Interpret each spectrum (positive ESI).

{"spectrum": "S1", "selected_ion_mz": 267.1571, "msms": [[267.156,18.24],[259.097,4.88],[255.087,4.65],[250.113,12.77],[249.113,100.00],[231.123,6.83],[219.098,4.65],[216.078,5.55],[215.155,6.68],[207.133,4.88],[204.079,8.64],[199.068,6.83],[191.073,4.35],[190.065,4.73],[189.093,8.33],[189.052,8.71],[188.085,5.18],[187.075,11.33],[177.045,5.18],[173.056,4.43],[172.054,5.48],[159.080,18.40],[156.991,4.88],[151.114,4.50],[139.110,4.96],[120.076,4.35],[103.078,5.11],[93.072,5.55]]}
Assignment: Tentative composition C15H23O4+. This scan alone may not settle the call. Some main peaks are unassigned, so the spectrum may be mixed. Retention time: 2.8 min.

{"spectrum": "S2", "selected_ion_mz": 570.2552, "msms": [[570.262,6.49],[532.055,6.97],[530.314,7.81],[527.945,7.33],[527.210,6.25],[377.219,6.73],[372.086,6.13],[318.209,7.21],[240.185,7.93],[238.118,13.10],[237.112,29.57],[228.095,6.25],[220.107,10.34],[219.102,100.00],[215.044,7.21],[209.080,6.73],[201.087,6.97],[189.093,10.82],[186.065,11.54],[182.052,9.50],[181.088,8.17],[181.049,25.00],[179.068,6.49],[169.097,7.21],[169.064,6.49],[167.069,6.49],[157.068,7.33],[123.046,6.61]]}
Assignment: Ion C27H40NO12+, likely [M+NH4]+ of C27H36O12; structure open. Confidence 0.86. Retention time: 2.8 min.
Peak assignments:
m/z 167.069 C9H11O3+
m/z 169.064 C12H9O+
m/z 179.068 C10H11O3+
m/z 181.049 C9H9O4+
m/z 209.080 C11H13O4+
m/z 219.102 C13H15O3+
m/z 237.112 C13H17O4+
m/z 377.219 C18H33O8+
m/z 527.210 C25H35O12+

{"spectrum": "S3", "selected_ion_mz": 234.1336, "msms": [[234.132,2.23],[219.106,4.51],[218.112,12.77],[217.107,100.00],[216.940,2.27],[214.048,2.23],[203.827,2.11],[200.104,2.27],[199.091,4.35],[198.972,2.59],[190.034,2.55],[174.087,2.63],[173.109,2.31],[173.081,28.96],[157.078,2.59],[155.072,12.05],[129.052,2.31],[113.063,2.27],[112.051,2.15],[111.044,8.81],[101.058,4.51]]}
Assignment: [M+NH4]+ of C10H16O5; best candidate, uncertain: Lactone G (AA-DEG), O=C1CCCCC(=O)OCCOCCO1. This scan alone may not settle the call. Confidence 0.60. Retention time: 2.9 min.
Peak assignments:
m/z 111.044 C6H7O2+
m/z 173.081 C8H13O4+
m/z 217.107 C10H17O5+
m/z 234.132 precursor
Ranked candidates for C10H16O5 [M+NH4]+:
Lactone G (AA-DEG), O=C1CCCCC(=O)OCCOCCO1, p=60%
6-(2-ethenoxyethoxy)-6-oxohexanoic acid, C=COCCOC(=O)CCCCC(=O)O, p=3%
not listed, p=37%

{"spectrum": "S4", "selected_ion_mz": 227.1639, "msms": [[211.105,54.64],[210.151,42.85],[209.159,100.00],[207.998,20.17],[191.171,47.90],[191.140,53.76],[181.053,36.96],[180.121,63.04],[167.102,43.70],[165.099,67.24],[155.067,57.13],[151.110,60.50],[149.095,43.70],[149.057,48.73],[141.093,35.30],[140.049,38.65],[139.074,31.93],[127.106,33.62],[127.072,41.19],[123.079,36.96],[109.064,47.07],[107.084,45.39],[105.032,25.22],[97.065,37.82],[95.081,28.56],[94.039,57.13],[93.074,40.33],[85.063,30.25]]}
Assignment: Tentative composition C13H23O3+. Some main peaks are unassigned, so the spectrum may be mixed. Retention time: 2.9 min.

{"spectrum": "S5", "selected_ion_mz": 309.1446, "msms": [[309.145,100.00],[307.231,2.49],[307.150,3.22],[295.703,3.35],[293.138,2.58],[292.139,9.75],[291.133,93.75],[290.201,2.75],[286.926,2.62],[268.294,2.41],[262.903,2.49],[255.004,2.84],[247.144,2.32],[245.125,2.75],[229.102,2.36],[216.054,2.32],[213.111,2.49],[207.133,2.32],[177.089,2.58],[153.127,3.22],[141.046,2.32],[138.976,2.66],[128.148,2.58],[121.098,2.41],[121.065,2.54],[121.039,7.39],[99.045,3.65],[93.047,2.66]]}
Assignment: Ion C15H21N2O5+, likely [M+H]+ of C15H20N2O5; structure open. Confidence 0.77. Retention time: 3.3 min.
Peak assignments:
m/z 121.039 C6H5N2O+
m/z 291.133 C15H19N2O4+
m/z 309.145 precursor

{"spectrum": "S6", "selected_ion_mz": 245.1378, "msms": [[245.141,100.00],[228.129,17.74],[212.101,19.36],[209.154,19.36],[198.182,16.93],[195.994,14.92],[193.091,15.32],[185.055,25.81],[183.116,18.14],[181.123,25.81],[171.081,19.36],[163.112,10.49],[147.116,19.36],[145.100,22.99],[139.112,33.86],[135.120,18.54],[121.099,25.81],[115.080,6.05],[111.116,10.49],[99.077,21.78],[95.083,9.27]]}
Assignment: Tentative composition C12H21O5+. This scan alone may not settle the call. Retention time: 3.3 min.

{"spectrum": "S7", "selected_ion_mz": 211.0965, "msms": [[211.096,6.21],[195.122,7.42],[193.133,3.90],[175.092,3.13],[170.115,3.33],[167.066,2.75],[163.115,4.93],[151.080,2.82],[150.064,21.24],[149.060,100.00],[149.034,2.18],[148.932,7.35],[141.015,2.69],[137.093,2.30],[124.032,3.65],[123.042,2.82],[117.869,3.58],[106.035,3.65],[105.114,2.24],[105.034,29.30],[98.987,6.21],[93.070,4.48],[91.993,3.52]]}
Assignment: [M+H]+ of C11H14O4, probably 2-(2-Hydroxyethoxy)ethyl benzoate, O=C(OCCOCCO)c1ccccc1. Likely class: Benzene and substituted derivatives. This scan alone may not settle the call. Confidence 0.77. Retention time: 3.4 min.
Peak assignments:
m/z 93.070 C7H9+
m/z 105.034 C7H5O+ benzoyl
m/z 149.060 C9H9O2+ (*CCOC(=O)c1ccccc1)
m/z 211.096 precursor
Ranked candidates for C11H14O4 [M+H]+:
2-(2-Hydroxyethoxy)ethyl benzoate, O=C(OCCOCCO)c1ccccc1, p=77%
not listed, p=23%

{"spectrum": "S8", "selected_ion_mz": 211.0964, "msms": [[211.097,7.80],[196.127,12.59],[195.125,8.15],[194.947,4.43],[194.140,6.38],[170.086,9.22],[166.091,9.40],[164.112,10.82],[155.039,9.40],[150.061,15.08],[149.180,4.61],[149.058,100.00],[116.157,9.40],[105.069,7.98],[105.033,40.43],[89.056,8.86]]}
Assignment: [M+H]+ of C11H14O4; best candidate, uncertain: 2-(2-Hydroxyethoxy)ethyl benzoate, O=C(OCCOCCO)c1ccccc1. This scan alone may not settle the call. Confidence 0.58. Retention time: 3.4 min.
Peak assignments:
m/z 105.033 C7H5O+
m/z 105.069 C8H9+
m/z 149.058 C9H9O2+
m/z 211.097 precursor
Ranked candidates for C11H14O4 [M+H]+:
2-(2-Hydroxyethoxy)ethyl benzoate, O=C(OCCOCCO)c1ccccc1, p=58%
not listed, p=42%

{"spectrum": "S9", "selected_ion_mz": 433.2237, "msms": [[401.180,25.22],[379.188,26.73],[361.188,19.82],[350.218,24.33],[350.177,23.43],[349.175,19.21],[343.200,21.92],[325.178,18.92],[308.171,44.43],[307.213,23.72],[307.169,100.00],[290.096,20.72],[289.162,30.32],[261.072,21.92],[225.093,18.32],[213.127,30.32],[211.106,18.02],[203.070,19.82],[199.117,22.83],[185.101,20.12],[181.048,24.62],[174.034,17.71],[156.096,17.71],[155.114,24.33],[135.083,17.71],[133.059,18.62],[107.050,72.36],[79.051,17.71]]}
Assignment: Tentative composition C24H33O7+. This scan alone may not settle the call. Some main peaks are unassigned, so the spectrum may be mixed. Retention time: 3.7 min.

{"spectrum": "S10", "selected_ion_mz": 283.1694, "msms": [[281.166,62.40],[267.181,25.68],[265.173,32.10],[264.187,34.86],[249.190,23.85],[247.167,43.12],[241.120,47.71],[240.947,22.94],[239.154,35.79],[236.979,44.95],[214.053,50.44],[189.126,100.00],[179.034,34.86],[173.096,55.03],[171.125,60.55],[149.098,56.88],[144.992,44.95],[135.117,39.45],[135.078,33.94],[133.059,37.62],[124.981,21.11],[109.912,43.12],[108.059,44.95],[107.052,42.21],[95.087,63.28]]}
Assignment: Tentative composition C19H23O2+. Some main peaks are unassigned, so the spectrum may be mixed. Retention time: 3.8 min.

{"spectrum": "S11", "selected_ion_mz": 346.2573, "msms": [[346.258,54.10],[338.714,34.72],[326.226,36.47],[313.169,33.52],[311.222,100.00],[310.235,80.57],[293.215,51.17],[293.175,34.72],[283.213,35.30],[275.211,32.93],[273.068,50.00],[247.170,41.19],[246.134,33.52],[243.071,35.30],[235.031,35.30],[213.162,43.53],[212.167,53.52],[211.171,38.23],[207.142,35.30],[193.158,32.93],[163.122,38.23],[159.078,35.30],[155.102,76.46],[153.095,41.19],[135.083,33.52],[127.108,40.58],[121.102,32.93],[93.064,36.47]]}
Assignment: Tentative composition C18H36NO5+. This scan alone may not settle the call. Some main peaks are unassigned, so the spectrum may be mixed. Retention time: 3.9 min.

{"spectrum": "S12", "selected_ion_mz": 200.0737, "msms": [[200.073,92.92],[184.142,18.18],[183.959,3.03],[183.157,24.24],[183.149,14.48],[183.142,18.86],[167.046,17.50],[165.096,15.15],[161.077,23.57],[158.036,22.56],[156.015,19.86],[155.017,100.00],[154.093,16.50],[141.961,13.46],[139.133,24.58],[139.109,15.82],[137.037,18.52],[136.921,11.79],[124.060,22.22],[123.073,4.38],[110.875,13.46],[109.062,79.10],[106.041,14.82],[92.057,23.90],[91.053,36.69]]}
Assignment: Tentative composition C9H14NO2S+. Some main peaks are unassigned, so the spectrum may be mixed. Retention time: 4.0 min.

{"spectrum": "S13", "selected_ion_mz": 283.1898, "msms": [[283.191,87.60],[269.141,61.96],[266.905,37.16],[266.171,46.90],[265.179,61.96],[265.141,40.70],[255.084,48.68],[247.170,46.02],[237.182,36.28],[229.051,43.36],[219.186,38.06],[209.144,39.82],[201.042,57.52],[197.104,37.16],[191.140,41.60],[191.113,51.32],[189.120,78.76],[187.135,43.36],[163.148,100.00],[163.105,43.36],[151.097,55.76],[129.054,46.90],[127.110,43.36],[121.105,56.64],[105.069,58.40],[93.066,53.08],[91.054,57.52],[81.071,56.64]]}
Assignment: Tentative composition C16H27O4+. Some main peaks are unassigned, so the spectrum may be mixed. Retention time: 4.1 min.

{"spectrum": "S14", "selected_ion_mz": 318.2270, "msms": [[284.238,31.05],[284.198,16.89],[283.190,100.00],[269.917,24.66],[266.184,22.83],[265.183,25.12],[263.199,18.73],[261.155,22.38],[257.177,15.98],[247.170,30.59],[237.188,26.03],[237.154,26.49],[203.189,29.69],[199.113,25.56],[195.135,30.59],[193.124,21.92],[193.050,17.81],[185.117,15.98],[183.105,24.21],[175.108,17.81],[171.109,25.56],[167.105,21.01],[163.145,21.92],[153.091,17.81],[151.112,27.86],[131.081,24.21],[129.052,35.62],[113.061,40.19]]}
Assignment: Mass differences fit H2S to 284.238, H2O + NH3 to 283.190. Small ions: 113.061 C6H9O2+. Retention time: 4.1 min.

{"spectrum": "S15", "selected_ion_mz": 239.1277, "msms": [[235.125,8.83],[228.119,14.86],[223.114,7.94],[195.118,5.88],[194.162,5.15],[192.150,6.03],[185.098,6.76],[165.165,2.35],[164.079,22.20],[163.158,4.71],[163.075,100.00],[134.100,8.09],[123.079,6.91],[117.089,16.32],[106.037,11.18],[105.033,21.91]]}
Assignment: Ion C13H19O4+, likely [M+H]+ of C13H18O4; structure open. This scan alone may not settle the call. Confidence 0.93. Retention time: 4.2 min.
Peak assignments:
m/z 105.033 C7H5O+
m/z 123.079 C8H11O+
m/z 163.075 C10H11O2+
Ranked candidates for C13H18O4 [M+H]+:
1-(2-hydroxypropoxy)propan-2-yl benzoate, CC(O)COCC(C)OC(=O)c1ccccc1, p=17%
1-(1-hydroxypropan-2-yloxy)propan-2-yl benzoate, CC(CO)OCC(C)OC(=O)c1ccccc1, p=8%
2-(2-hydroxypropoxy)propyl benzoate, CC(O)COC(C)COC(=O)c1ccccc1, p=8%
3-(3-hydroxypropoxy)propyl benzoate, O=C(OCCCOCCCO)c1ccccc1, p=5%
2-(1-hydroxypropan-2-yloxy)propyl benzoate, CC(CO)OC(C)COC(=O)c1ccccc1, p=4%
not listed, p=58%

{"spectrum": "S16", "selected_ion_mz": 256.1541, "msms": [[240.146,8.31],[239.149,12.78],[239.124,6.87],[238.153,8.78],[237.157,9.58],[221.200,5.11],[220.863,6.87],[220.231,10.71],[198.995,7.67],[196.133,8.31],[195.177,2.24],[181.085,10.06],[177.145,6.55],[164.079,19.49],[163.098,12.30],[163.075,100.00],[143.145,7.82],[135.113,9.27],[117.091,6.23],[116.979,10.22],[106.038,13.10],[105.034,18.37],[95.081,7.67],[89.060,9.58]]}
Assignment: Tentative composition C13H22NO4+. Confidence 0.79. Retention time: 4.2 min.
Peak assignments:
m/z 89.060 C4H9O2+
m/z 105.034 C7H5O+
m/z 117.091 C6H13O2+
m/z 163.075 C10H11O2+
m/z 163.098 C7H15O4+
m/z 181.085 C10H13O3+
m/z 196.133 C11H18NO2+

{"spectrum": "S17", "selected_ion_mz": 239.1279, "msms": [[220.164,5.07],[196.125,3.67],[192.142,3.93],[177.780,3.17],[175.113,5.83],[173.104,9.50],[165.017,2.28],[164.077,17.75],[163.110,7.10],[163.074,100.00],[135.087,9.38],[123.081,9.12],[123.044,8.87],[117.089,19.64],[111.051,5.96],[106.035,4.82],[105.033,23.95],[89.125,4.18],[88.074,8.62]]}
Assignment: Ion C13H19O4+, likely [M+H]+ of C13H18O4; structure open. This scan alone may not settle the call. Confidence 0.93. Retention time: 4.2 min.
Peak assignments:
m/z 105.033 C7H5O+
m/z 123.044 C7H7O2+
m/z 123.081 C8H11O+
m/z 163.074 C10H11O2+
Ranked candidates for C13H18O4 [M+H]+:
1-(2-hydroxypropoxy)propan-2-yl benzoate, CC(O)COCC(C)OC(=O)c1ccccc1, p=17%
1-(1-hydroxypropan-2-yloxy)propan-2-yl benzoate, CC(CO)OCC(C)OC(=O)c1ccccc1, p=8%
2-(2-hydroxypropoxy)propyl benzoate, CC(O)COC(C)COC(=O)c1ccccc1, p=8%
3-(3-hydroxypropoxy)propyl benzoate, O=C(OCCCOCCCO)c1ccccc1, p=5%
2-(1-hydroxypropan-2-yloxy)propyl benzoate, CC(CO)OC(C)COC(=O)c1ccccc1, p=4%
not listed, p=58%

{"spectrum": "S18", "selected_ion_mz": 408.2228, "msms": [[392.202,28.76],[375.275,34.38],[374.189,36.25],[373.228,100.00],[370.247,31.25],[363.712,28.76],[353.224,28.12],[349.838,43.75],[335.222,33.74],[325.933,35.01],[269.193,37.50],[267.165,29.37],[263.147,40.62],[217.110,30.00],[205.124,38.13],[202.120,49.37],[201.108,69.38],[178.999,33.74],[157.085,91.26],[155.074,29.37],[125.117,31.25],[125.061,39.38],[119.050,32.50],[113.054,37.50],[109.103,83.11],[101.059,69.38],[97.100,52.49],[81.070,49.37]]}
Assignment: Small ions: 125.061 C7H9O2+, 97.100 C7H13+. Retention time: 4.3 min.

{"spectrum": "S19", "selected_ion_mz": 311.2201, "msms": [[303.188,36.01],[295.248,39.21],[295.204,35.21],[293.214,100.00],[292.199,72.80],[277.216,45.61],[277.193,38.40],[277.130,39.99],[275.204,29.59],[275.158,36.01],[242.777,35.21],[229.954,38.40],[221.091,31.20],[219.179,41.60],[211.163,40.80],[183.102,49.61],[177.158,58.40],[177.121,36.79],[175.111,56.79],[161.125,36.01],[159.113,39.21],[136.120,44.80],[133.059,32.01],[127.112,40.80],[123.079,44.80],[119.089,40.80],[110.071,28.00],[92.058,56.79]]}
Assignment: Tentative composition C18H31O4+. This scan alone may not settle the call. Some main peaks are unassigned, so the spectrum may be mixed. Retention time: 4.5 min.

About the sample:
Sample origin: Homo sapiens
MS platform: maXis
Method: C18 positive ESI, maXis Q-TOF
Time: week 9
Material: skin swab, Face
Treatment: personal products resumed
Clinical group: healthy
Dataset: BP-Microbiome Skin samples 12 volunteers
